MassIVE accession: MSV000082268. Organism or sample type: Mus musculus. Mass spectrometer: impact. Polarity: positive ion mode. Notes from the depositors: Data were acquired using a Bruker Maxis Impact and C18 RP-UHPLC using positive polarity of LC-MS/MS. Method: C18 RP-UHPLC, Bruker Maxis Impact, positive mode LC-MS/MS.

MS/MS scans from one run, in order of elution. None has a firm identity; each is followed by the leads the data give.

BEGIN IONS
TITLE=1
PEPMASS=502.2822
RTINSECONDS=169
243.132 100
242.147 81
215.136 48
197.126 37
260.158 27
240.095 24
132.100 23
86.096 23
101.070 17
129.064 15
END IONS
Ion formula probably C22H40N5O8+. A better scan would help confirm this.
Peak assignments: 86.096 = C5H12N+ | 101.070 = C4H9N2O+ | 197.126 = C8H15N5O+• | 260.158 = C11H22N3O4+

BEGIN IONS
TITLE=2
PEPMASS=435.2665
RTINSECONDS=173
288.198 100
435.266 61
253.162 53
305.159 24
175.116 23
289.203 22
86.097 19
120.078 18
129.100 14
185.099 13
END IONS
By mass alone: 86.097 C5H12N+. Commonly read as 86.097 (leucine or isoleucine immonium), though other structures fit. Formula: undetermined. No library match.

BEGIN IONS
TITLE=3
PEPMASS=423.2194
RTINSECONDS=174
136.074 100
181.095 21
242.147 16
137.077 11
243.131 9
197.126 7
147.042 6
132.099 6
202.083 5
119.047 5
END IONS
Ion formula probably C20H31N4O6+. A better scan would help confirm this.
Structure candidates for C20H30N4O6 [M+H]+, most likely first: 0.10 NCCCCN(CCCN)C(=O)C(Cc1ccc(O)cc1)NC(=O)C1OC1C(=O)O | 0.07 Tyr-Gln-Leu, CC(C)CC(NC(=O)C(CCC(N)=O)NC(=O)C(N)Cc1ccc(O)cc1)C(=O)O | 0.03 Gln-Tyr-Ile, CCC(C)C(NC(=O)C(Cc1ccc(O)cc1)NC(=O)C(N)CCC(N)=O)C(=O)O | 0.80 other
Peak assignments: 197.126 = C10H17N2O2+

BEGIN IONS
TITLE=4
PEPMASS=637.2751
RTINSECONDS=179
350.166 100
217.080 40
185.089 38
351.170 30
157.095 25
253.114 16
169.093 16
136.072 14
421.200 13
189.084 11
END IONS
Formula: undetermined. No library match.

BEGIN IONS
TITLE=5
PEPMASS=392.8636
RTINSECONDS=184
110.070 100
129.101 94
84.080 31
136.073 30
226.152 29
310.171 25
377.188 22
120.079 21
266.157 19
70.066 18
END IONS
By mass alone: 84.080 C5H10N+, 70.066 C4H8N+. Commonly read as 84.080 (lysine or pipecolate immonium), 70.066 (proline immonium), though other structures fit. Formula: undetermined. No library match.

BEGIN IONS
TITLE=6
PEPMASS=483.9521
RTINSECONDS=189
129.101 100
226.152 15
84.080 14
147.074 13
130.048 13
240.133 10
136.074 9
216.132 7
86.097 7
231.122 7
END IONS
By mass alone: 86.097 C5H12N+, 84.080 C5H10N+. Formula: undetermined. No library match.

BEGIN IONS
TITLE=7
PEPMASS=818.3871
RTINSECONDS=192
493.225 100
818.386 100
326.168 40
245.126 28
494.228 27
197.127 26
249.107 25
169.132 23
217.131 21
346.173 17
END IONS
C38H56N7O13+; most likely C38H55N7O13 as [M+H]+. No structure assigned.
Structure candidates for C38H55N7O13 [M+H]+, most likely first: 0.19 CC(C)C(NC(=O)C1CCCN1)C(=O)NC(CCC(=O)O)C(=O)N1CCCC1C(=O)NC(Cc1ccccc1)C(=O)NC(C(=O)NC(CCC(=O)O)C(=O)O)C(C)O (in silico) | 0.81 other

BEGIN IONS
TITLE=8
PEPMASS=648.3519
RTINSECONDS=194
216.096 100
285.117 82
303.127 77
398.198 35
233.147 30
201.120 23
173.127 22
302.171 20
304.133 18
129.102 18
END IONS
C27H50N7O11+; most likely C27H49N7O11 as [M+H]+. No structure assigned.
Peak assignments: 129.102 = C6H13N2O+

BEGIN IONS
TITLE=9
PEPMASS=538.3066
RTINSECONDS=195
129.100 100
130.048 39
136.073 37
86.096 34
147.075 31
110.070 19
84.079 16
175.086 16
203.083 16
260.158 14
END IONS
By mass alone: 147.075 C5H11N2O3+, 86.096 C5H12N+. Commonly read as 86.096 (leucine or isoleucine immonium), though other structures fit. Formula: undetermined. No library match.

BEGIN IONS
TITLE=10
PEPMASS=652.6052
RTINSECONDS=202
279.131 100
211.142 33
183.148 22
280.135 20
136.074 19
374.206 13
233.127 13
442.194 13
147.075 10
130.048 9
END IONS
By mass alone: 147.075 C5H11N2O3+. Formula: undetermined. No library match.

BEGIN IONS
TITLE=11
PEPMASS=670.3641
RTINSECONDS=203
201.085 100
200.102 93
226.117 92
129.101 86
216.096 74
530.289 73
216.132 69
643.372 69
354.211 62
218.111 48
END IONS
Formula: undetermined. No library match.

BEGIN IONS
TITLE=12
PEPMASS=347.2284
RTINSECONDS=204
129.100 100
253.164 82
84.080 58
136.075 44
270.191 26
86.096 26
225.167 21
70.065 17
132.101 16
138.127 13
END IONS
By mass alone: 86.096 C5H12N+, 84.080 C5H10N+, 70.065 C4H8N+. Commonly read as 86.096 (leucine or isoleucine immonium), 84.080 (lysine or pipecolate immonium), 70.065 (proline immonium), though other structures fit. Formula: undetermined. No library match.

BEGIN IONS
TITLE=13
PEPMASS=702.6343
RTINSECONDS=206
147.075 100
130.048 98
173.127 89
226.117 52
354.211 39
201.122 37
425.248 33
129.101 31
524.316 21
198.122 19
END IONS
By mass alone: 147.075 C5H11N2O3+. Formula: undetermined. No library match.

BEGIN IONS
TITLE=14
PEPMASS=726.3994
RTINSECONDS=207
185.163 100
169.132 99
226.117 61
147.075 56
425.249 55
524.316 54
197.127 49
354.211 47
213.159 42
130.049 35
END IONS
By mass alone: 147.075 C5H11N2O3+. Formula: undetermined. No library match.

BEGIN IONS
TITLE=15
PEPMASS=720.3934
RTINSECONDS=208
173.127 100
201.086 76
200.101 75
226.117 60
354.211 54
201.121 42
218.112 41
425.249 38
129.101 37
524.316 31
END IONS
Formula: undetermined. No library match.

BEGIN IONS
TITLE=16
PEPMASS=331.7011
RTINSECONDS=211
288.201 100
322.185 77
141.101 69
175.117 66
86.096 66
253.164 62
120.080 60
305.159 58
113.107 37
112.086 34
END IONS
By mass alone: 113.107 C6H13N2+, 86.096 C5H12N+. Commonly read as 86.096 (leucine or isoleucine immonium), though other structures fit. Formula: undetermined. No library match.

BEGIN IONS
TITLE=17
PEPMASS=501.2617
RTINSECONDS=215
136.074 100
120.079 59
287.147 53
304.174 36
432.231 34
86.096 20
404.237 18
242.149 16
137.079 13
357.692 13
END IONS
By mass alone: 86.096 C5H12N+. Commonly read as 86.096 (leucine or isoleucine immonium), though other structures fit. Formula: undetermined. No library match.

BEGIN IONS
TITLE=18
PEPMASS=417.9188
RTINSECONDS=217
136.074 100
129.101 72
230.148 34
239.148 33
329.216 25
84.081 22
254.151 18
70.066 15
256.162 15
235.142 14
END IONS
By mass alone: 84.081 C5H10N+, 70.066 C4H8N+. Commonly read as 84.081 (lysine or pipecolate immonium), 70.066 (proline immonium), though other structures fit. Formula: undetermined. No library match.

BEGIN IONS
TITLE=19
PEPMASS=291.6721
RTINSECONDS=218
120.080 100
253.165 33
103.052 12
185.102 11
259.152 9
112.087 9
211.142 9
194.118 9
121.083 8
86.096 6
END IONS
By mass alone: 86.096 C5H12N+. Formula: undetermined. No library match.

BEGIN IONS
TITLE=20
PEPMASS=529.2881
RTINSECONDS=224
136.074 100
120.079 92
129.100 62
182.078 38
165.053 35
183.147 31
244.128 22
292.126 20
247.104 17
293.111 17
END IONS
Formula: undetermined. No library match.

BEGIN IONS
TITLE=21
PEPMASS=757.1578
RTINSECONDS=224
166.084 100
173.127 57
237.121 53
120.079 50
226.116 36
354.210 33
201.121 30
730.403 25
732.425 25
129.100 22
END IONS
Formula: undetermined. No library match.

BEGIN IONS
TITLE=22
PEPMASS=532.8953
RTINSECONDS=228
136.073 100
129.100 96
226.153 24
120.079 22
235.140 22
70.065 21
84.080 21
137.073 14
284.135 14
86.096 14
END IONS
By mass alone: 86.096 C5H12N+, 84.080 C5H10N+, 70.065 C4H8N+. Commonly read as 84.080 (lysine or pipecolate immonium), 70.065 (proline immonium), though other structures fit. Formula: undetermined. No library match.

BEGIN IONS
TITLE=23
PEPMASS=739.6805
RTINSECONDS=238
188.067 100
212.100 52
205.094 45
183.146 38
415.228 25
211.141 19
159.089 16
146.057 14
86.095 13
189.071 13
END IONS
By mass alone: 86.095 C5H12N+. Formula: undetermined. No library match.

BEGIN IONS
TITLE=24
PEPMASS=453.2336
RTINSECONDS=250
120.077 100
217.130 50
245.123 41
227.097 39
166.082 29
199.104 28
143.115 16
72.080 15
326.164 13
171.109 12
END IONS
By mass alone: 72.080 C4H10N+. Formula: undetermined. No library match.

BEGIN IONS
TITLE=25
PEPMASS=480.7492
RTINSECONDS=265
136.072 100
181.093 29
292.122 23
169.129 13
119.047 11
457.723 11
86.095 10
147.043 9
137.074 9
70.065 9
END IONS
By mass alone: 86.095 C5H12N+, 70.065 C4H8N+. Formula: undetermined. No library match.

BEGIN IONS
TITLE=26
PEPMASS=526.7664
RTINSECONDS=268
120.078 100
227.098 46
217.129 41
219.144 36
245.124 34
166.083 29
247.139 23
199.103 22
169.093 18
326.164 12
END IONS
Formula: undetermined. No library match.

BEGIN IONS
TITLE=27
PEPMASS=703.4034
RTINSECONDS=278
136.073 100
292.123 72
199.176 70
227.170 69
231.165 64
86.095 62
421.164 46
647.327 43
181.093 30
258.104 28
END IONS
By mass alone: 86.095 C5H12N+. Commonly read as 86.095 (leucine or isoleucine immonium), though other structures fit. Formula: undetermined. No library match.

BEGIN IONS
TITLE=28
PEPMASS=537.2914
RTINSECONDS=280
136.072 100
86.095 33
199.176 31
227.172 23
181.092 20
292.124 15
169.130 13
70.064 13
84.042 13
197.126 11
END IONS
By mass alone: 86.095 C5H12N+, 70.064 C4H8N+. Commonly read as 86.095 (leucine or isoleucine immonium), though other structures fit. Formula: undetermined. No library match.

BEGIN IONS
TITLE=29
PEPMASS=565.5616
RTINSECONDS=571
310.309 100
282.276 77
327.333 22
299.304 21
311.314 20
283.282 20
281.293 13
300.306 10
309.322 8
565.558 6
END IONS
Likely N-[2-(hexadecanoylamino)ethyl]octadecanamide, CCCCCCCCCCCCCCCCCC(=O)NCCNC(=O)CCCCCCCCCCCCCCC or a close isomer (C36H72N2O2, [M+H]+).
Structure candidates for C36H72N2O2 [M+H]+, most likely first: 0.73 N-[2-(hexadecanoylamino)ethyl]octadecanamide, CCCCCCCCCCCCCCCCCC(=O)NCCNC(=O)CCCCCCCCCCCCCCC | 0.27 other
Peak assignments: 281.293 = C18H37N2+ | 282.276 = C18H36NO+ | 299.304 = C18H39N2O+ | 310.309 = C20H40NO+ | 565.558 = precursor

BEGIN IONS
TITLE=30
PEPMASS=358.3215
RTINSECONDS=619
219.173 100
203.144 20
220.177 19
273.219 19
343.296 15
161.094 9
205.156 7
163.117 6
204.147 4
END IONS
Formula candidates: C23H40N3+ (64% of fragment height). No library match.
